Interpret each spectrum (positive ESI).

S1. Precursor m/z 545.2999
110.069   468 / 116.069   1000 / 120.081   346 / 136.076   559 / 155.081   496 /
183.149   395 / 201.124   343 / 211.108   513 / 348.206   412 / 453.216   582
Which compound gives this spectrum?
Low-mass fragments fit 120.081 C8H10N+, 116.069 C5H10NO2+. It comes off at 322 s.

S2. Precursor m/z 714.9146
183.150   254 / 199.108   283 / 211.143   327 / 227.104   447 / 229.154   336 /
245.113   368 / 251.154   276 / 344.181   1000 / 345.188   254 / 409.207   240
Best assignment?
No annotation. It comes off at 330 s.

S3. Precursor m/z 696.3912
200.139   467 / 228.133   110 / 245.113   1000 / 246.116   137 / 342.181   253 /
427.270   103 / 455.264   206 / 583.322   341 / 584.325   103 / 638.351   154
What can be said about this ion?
Ion formula probably C36H58NO12+. The call may need more than this one scan. It comes off at 334 s.
Peak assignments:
- 455.264: C24H39O8+
- 583.322: C34H47O8+
- 638.351: C33H52NO11+ (loss of C3H6O)

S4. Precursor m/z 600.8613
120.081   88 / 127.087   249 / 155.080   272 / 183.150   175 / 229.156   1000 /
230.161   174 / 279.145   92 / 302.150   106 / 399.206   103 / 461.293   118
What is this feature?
Low-mass fragments fit 127.087 C6H11N2O+, 120.081 C8H10N+. It comes off at 344 s.

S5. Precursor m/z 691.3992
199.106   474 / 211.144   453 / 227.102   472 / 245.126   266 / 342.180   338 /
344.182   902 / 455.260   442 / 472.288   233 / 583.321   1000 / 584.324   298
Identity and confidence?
Unassigned. It comes off at 348 s.

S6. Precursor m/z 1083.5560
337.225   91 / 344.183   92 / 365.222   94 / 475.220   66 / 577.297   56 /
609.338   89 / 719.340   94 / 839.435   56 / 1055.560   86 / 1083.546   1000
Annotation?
Mass differences fit CO to 1055.560. It comes off at 354 s.

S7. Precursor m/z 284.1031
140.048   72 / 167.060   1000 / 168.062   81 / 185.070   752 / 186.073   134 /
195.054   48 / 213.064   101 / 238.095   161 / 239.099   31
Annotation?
[M+H]+ of C15H13N3O3; best candidate, uncertain: 2-(9H-pyrido[3,4-b]indole-3-carbonylamino)propanoic acid, CC(NC(=O)c1cc2c(cn1)[nH]c1ccccc12)C(=O)O. Class: Indoles and derivatives. It comes off at 357 s.
Candidates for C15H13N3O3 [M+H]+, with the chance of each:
- 2-(9H-pyrido[3,4-b]indole-3-carbonylamino)propanoic acid, CC(NC(=O)c1cc2c(cn1)[nH]c1ccccc12)C(=O)O, p=0.51
- CC(NC(=O)c1nccc2c1[nH]c1ccccc12)C(=O)O (in silico), p=0.08
- none of these, p=0.41
Peak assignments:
- 140.048: C10H6N+
- 167.060: C11H7N2+
- 185.070: C11H9N2O+ (loss of C4H5NO2)
- 195.054: C12H7N2O+ (loss of C3H7NO2)
- 213.064: C12H9N2O2+ (loss of C3H5NO)
- 238.095: C14H12N3O+ (loss of CH2O2)

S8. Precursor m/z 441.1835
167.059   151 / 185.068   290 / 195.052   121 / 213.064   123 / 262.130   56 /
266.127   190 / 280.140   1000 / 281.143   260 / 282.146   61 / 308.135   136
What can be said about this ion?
Candidate ion formulas, none certain: C24H29N2O4S+ (95% of fragment height). It comes off at 361 s.

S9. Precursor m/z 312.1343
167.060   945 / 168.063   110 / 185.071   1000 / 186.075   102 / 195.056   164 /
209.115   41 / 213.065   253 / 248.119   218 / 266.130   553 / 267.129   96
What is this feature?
[M+H]+ of C17H17N3O3; best candidate, uncertain: CC(C)C(NC(=O)c1cc2c(cn1)[nH]c1ccccc12)C(=O)O. It comes off at 368 s.
Candidates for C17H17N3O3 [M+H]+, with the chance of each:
- CC(C)C(NC(=O)c1cc2c(cn1)[nH]c1ccccc12)C(=O)O, p=0.58
- CC(C)C(NC(=O)c1nccc2c1[nH]c1ccccc12)C(=O)O (in silico), p=0.05
- none of these, p=0.37
Peak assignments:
- 167.060: C11H7N2+
- 185.071: C11H9N2O+
- 195.056: C12H7N2O+
- 213.065: C12H9N2O2+ (loss of C5H9NO)
- 248.119: C16H14N3+ (loss of CH2O2 + H2O)
- 266.130: C16H16N3O+ (loss of CH2O2)

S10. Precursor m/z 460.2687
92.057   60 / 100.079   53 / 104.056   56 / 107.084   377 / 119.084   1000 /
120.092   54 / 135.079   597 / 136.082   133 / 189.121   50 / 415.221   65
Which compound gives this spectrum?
Ion formula probably C26H38NO6+. It comes off at 370 s.
Peak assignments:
- 107.084: C8H11+
- 119.084: C9H11+
- 135.079: C9H11O+

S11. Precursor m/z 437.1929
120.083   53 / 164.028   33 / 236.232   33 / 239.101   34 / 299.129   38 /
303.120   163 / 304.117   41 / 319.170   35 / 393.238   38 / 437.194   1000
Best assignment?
Ion formula C24H30NaO6+; adduct and structure open. A better scan would help confirm this. It comes off at 372 s.

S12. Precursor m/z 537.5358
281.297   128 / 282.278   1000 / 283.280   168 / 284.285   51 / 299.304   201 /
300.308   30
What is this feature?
Tentatively N-[2-(hexadecanoylamino)ethyl]hexadecanamide, CCCCCCCCCCCCCCCC(=O)NCCNC(=O)CCCCCCCCCCCCCCC or a related isomer (C34H68N2O2, [M+H]+). Class: Fatty Acyls. It comes off at 386 s.
Candidates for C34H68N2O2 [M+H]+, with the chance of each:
- N-[2-(hexadecanoylamino)ethyl]hexadecanamide, CCCCCCCCCCCCCCCC(=O)NCCNC(=O)CCCCCCCCCCCCCCC, p=0.68
- none of these, p=0.32
Peak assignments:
- 282.278: C18H36NO+
- 299.304: C18H39N2O+

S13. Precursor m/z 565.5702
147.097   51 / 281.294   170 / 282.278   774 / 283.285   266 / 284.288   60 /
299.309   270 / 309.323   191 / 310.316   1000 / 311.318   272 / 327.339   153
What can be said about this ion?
Ion formula C36H73N2O2+; adduct and structure open. A better scan would help confirm this. It comes off at 386 s.

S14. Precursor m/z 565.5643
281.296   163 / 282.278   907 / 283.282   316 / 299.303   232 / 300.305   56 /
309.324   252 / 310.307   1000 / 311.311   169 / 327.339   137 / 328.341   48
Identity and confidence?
Likely N-[2-(hexadecanoylamino)ethyl]octadecanamide, CCCCCCCCCCCCCCCCCC(=O)NCCNC(=O)CCCCCCCCCCCCCCC or a close isomer (C36H72N2O2, [M+H]+). Class: Fatty Acyls. It comes off at 388 s.
Candidates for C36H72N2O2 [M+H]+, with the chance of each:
- N-[2-(hexadecanoylamino)ethyl]octadecanamide, CCCCCCCCCCCCCCCCCC(=O)NCCNC(=O)CCCCCCCCCCCCCCC, p=0.73
- none of these, p=0.27
Peak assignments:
- 282.278: C18H36NO+
- 299.303: C18H39N2O+
- 309.324: C20H41N2+
- 310.307: C20H40NO+

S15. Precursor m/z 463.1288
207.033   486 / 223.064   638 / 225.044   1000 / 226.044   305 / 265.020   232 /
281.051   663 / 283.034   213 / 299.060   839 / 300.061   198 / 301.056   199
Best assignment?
No annotation. It comes off at 389 s.

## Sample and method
Sample origin: Staphylococcus aureus
MS platform: impact
Run details: method: positive polarity, MS2; strain: D592; time: 3.00 h; medium: CA-MHB
Project: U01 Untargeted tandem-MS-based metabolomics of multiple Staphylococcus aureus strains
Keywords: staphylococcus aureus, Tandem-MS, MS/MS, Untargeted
